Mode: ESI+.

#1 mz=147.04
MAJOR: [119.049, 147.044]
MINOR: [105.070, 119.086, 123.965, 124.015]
Formula: undetermined. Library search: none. Retention time: 2.5 min.

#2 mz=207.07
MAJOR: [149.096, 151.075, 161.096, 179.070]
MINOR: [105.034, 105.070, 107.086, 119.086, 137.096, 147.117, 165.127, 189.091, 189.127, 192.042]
By mass alone: 119.086 C9H11+, 105.070 C8H9+. Formula: undetermined. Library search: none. Retention time: 2.6 min.

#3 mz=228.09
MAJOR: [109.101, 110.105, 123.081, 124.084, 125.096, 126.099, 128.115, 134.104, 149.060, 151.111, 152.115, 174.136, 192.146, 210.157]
By mass alone: 123.081 C8H11O+, 109.101 C8H13+. Formula: undetermined. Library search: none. Retention time: 2.6 min.

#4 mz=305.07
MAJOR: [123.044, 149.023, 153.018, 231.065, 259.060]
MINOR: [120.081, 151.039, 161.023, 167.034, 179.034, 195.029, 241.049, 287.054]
By mass alone: 123.044 C7H7O2+, 120.081 C8H10N+. Formula: undetermined. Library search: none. Retention time: 2.6 min.

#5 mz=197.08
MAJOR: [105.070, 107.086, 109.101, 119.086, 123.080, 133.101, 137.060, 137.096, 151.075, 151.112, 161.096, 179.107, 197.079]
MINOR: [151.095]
By mass alone: 123.080 C8H11O+, 109.101 C8H13+, 105.070 C8H9+. Formula: undetermined. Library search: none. Retention time: 2.7 min.

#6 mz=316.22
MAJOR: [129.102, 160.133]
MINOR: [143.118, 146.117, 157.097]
Formula: undetermined. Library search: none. Retention time: 2.8 min.

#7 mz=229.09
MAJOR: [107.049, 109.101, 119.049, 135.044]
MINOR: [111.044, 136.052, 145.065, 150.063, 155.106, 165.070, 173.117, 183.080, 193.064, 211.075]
By mass alone: 111.044 C6H7O2+, 109.101 C8H13+, 107.049 C7H7O+. Formula: undetermined. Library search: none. Retention time: 2.8 min.

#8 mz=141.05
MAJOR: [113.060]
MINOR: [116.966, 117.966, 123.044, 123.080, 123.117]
Formula: undetermined. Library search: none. Retention time: 2.9 min.

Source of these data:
The study covers: Homo sapiens, Felis catus
MS platform: qExactive
This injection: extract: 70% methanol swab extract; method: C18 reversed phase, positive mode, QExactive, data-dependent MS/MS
Dataset: Fermentation Festival Samples GNPS
